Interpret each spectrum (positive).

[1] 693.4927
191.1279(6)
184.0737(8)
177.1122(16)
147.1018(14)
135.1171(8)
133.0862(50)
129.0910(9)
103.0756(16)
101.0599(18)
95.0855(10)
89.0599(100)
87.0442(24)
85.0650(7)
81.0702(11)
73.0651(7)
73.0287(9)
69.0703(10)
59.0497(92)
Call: Low-mass fragments fit 147.1018 C7H15O3+, 135.1171 C10H15+, 133.0862 C6H13O3+, 129.0910 C7H13O2+, 103.0756 C5H11O2+, 101.0599 C5H9O2+, 95.0855 C7H11+, 89.0599 C4H9O2+, 87.0442 C4H7O2+, 85.0650 C5H9O+, 81.0702 C6H9+, 73.0651 C4H9O+, 73.0287 C3H5O2+, 69.0703 C5H9+, 59.0497 C3H7O+. Often a marker: 133.0862 (polyethylene glycol unit), 89.0599 (polyethylene glycol unit); isomers are possible. Ranked ion formulas (unconfirmed): C40H69O9+ 0.23. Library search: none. Retention 6.0 min.

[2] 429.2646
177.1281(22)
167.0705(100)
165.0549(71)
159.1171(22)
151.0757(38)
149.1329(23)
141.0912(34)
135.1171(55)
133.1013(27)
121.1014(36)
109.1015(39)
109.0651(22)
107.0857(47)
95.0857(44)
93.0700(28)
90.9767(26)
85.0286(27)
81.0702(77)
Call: Best ion formula, uncertain: C26H37O5+. The call may need more than this one scan. Retention 6.1 min.
Peak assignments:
  m/z 177.1281 C12H17O+
  m/z 167.0705 C9H11O3+
  m/z 165.0549 C9H9O3+
  m/z 159.1171 C12H15+
  m/z 151.0757 C9H11O2+
  m/z 149.1329 C11H17+
  m/z 141.0912 C8H13O2+
  m/z 135.1171 C10H15+
  m/z 133.1013 C10H13+
  m/z 109.1015 C8H13+
  m/z 109.0651 C7H9O+
  m/z 107.0857 C8H11+
  m/z 95.0857 C7H11+
  m/z 93.0700 C7H9+
  m/z 85.0286 C4H5O2+
  m/z 81.0702 C6H9+

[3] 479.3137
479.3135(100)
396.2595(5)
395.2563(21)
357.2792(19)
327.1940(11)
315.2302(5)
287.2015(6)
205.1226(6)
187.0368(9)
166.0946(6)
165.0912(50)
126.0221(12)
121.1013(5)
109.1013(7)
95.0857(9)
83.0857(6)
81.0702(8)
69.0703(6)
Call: C29H44NaO4+; most likely C29H44O4 as [M+Na]+. No structure assigned. Retention 6.1 min.
Peak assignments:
  m/z 479.3135 C29H44NaO4+ (precursor)
  m/z 395.2563 C24H36NaO3+ (loss of C5H8O)
  m/z 357.2792 C24H37O2+
  m/z 327.1940 C19H28NaO3+
  m/z 315.2302 C19H32NaO2+
  m/z 287.2015 C19H27O2+
  m/z 205.1226 C13H17O2+
  m/z 187.0368 C9H8NaO3+
  m/z 165.0912 C10H13O2+
  m/z 109.1013 C8H13+
  m/z 95.0857 C7H11+
  m/z 83.0857 C6H11+
  m/z 81.0702 C6H9+
  m/z 69.0703 C5H9+

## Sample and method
Source: Mus musculus
Mass spectrometer: Q Exactive
Method: C18 positive mode DDA Q Exactive
Material: feces
Study: Maternal Infant Mouse Antibiotics
